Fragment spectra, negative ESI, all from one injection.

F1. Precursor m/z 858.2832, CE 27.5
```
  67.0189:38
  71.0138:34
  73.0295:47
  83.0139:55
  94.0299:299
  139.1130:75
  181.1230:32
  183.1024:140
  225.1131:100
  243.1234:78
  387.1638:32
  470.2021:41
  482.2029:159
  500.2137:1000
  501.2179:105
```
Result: Fragments with one fitting formula: 139.1130 C9H15O-, 94.0299 C5H4NO-, 83.0139 C4H3O2-.

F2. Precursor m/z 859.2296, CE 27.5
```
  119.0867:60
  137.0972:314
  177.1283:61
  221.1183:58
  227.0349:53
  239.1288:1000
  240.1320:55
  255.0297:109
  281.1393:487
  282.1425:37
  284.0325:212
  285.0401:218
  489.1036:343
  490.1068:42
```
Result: Ion formula probably C40H43O21-.

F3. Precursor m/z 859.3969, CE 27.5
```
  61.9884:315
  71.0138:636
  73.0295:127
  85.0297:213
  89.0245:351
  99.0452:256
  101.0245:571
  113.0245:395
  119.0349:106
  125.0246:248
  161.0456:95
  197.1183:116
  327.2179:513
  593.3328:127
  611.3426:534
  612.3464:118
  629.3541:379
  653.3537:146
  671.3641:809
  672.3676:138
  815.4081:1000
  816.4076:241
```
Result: Ion formula probably C41H63O19-. (p = 0.72).
Assigned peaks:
  815.4081 C40H63O17- (loss of CO2)
  327.2179 C18H31O5-
  197.1183 C11H17O3-
  161.0456 C6H9O5-
  125.0246 C6H5O3-
  119.0349 C4H7O4-
  113.0245 C5H5O3-
  101.0245 C4H5O3-
  99.0452 C5H7O2-
  89.0245 C3H5O3-
  85.0297 C4H5O2-
  73.0295 C3H5O2-
  71.0138 C3H3O2-

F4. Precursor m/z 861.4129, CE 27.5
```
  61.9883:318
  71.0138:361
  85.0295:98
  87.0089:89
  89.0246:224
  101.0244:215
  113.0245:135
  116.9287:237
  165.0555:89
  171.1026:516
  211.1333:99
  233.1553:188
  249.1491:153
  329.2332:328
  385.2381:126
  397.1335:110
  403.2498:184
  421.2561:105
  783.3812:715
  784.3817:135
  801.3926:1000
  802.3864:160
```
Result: Mass differences fit C2H4O2 to 801.3926. Fragments with one fitting formula: 113.0245 C5H5O3-, 101.0244 C4H5O3-, 89.0246 C3H5O3-, 87.0089 C3H3O3-, 85.0295 C4H5O2-, 71.0138 C3H3O2-. Commonly read as 89.0246 (lactate), though other structures fit.

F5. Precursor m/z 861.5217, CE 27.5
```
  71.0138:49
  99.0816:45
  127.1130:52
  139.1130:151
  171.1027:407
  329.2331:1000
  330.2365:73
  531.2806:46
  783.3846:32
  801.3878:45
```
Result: Fragments with one fitting formula: 139.1130 C9H15O-, 127.1130 C8H15O-.

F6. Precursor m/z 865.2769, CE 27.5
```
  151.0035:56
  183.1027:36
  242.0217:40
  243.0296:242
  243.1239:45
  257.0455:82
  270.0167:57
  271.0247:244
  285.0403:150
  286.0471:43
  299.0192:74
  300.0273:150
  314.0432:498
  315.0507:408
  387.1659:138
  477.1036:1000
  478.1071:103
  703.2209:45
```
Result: Ion formula probably C40H49O21-.

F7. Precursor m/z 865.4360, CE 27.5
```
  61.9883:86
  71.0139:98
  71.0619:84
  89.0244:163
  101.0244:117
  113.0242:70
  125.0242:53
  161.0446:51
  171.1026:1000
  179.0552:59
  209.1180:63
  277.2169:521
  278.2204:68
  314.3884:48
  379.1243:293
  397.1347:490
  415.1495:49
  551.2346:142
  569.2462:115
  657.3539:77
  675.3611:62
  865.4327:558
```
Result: Fragments with one fitting formula: 101.0244 C4H5O3-, 89.0244 C3H5O3-, 71.0619 C3H7N2-, 71.0139 C3H3O2-. Commonly read as 89.0244 (lactate), though other structures fit.

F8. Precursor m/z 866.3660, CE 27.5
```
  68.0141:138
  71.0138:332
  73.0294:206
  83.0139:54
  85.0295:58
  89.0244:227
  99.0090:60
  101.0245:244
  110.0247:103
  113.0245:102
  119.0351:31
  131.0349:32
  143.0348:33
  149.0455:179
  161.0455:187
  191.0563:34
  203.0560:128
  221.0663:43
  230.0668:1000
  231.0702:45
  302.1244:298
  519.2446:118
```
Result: Fragments with one fitting formula: 113.0245 C5H5O3-, 110.0247 C5H4NO2-, 101.0245 C4H5O3-, 99.0090 C4H3O3-, 89.0244 C3H5O3-, 85.0295 C4H5O2-, 83.0139 C4H3O2-, 73.0294 C3H5O2-, 71.0138 C3H3O2-, 68.0141 C3H2NO-. Commonly read as 89.0244 (lactate), though other structures fit.

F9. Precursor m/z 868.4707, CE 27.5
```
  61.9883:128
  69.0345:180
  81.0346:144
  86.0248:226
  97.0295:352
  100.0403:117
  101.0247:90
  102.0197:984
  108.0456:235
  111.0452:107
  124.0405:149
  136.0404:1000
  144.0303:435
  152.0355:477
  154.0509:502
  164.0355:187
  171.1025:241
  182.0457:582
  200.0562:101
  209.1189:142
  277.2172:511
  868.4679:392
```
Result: Ion formula probably C44H70NO16-. (p = 0.57).
Assigned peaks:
  868.4679 C44H70NO16- precursor
  209.1189 C12H17O3-
  200.0562 C8H10NO5-
  182.0457 C8H8NO4-
  171.1025 C9H15O3-
  164.0355 C8H6NO3-
  154.0509 C7H8NO3-
  152.0355 C7H6NO3-
  144.0303 C5H6NO4-
  136.0404 C7H6NO2-
  124.0405 C6H6NO2-
  111.0452 C6H7O2-
  108.0456 C6H6NO-
  102.0197 C3H4NO3-
  101.0247 C4H5O3-
  100.0403 C4H6NO2-
  97.0295 C5H5O2-
  86.0248 C3H4NO2-
  81.0346 C5H5O-
  69.0345 C4H5O-

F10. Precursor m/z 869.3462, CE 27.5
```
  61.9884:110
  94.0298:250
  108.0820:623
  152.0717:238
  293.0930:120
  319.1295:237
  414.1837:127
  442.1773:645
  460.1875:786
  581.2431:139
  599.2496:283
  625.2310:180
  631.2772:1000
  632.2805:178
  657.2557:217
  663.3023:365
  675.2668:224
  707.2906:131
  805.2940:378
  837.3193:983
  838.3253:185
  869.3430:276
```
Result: Fragments with one fitting formula: 108.0820 C7H10N-, 94.0298 C5H4NO-.

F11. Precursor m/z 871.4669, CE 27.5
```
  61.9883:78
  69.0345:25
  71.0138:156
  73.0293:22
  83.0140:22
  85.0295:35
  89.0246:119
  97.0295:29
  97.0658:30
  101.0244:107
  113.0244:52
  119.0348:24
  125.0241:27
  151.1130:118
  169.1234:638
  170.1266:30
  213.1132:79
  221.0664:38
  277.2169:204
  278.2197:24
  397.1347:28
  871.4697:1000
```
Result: Fragments with one fitting formula: 151.1130 C10H15O-, 113.0244 C5H5O3-, 101.0244 C4H5O3-, 89.0246 C3H5O3-, 85.0295 C4H5O2-, 71.0138 C3H3O2-. Commonly read as 89.0246 (lactate), though other structures fit.

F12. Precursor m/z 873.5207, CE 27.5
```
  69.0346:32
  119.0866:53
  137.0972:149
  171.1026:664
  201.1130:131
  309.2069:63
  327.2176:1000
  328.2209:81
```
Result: Ion formula probably C45H77O16-.

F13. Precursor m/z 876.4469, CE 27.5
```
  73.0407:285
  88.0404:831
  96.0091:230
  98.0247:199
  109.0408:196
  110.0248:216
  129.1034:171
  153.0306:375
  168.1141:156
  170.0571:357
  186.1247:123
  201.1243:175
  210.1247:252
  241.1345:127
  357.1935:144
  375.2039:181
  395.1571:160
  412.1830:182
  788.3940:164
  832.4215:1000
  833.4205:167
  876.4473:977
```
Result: Fragments with one fitting formula: 153.0306 C6H5N2O3-, 129.1034 C6H13N2O-, 110.0248 C5H4NO2-, 109.0408 C5H5N2O-, 98.0247 C4H4NO2-, 96.0091 C4H2NO2-, 88.0404 C3H6NO2-, 73.0407 C2H5N2O-.

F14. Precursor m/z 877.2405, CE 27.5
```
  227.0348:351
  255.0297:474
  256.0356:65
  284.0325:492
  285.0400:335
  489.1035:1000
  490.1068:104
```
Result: Likely formula C38H42O20 ([M+CH3COO]-, ion C40H45O22-).

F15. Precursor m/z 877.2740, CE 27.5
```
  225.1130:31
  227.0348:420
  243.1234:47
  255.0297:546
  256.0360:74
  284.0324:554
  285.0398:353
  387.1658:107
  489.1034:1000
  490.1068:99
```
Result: Likely formula C41H50O21 ([M-H]-, ion C41H49O21-).

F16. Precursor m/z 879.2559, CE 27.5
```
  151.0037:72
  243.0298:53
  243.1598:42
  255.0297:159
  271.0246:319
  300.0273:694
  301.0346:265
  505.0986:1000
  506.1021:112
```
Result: The ion is C40H47O22-.

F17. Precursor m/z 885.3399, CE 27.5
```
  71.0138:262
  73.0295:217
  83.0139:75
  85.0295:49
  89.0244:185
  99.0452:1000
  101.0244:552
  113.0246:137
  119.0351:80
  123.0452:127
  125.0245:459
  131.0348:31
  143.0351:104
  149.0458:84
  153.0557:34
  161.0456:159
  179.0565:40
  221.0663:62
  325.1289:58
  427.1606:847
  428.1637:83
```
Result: Ion formula probably C41H57O21-. (p = 0.81).
Assigned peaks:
  179.0565 C6H11O6-
  161.0456 C6H9O5-
  149.0458 C5H9O5-
  143.0351 C6H7O4-
  125.0245 C6H5O3-
  123.0452 C7H7O2-
  119.0351 C4H7O4-
  113.0246 C5H5O3-
  101.0244 C4H5O3-
  99.0452 C5H7O2-
  89.0244 C3H5O3-
  85.0295 C4H5O2-
  83.0139 C4H3O2-
  73.0295 C3H5O2-
  71.0138 C3H3O2-

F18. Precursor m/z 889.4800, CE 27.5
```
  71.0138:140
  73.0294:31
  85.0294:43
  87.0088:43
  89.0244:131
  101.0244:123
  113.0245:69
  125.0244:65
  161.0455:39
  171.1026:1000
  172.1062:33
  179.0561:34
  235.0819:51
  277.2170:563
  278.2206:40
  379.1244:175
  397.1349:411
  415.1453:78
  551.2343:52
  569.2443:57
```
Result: Ion formula probably C44H73O18-. (p = 0.64).
Assigned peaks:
  171.1026 C9H15O3-
  125.0244 C6H5O3-
  113.0245 C5H5O3-
  101.0244 C4H5O3-
  89.0244 C3H5O3-
  87.0088 C3H3O3-
  85.0294 C4H5O2-
  71.0138 C3H3O2-

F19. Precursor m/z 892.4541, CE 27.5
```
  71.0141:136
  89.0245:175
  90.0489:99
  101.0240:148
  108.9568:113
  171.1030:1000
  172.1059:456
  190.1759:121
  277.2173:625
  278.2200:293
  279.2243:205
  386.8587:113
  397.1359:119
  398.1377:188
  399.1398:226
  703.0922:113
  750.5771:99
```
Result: Fragments with one fitting formula: 171.1030 C9H15O3-, 89.0245 C3H5O3-, 71.0141 C3H3O2-. Commonly read as 89.0245 (lactate), though other structures fit.

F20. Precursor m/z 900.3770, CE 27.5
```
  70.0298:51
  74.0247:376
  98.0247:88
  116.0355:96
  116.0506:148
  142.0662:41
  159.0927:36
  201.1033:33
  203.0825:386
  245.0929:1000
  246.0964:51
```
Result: Fragments with one fitting formula: 116.0506 C8H6N-, 116.0355 C4H6NO3-, 98.0247 C4H4NO2-, 74.0247 C2H4NO2-, 70.0298 C3H4NO-. Commonly read as 74.0247 (glycinate), though other structures fit.

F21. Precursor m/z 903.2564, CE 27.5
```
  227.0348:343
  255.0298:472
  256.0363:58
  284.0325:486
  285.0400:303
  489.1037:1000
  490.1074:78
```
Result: Likely formula C42H48O22 ([M-H]-, ion C42H47O22-).

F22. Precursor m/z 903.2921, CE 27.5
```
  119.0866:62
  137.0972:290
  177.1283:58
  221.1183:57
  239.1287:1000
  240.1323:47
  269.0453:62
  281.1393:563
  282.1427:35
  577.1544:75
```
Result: Fragments with one fitting formula: 137.0972 C9H13O-, 119.0866 C9H11-.

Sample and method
Source given for the study: Sedum alfredii
Acquired on: Q Exactive
Title: Reference metabolome of Sedum alfredii, several tissues, redundant spectra removed
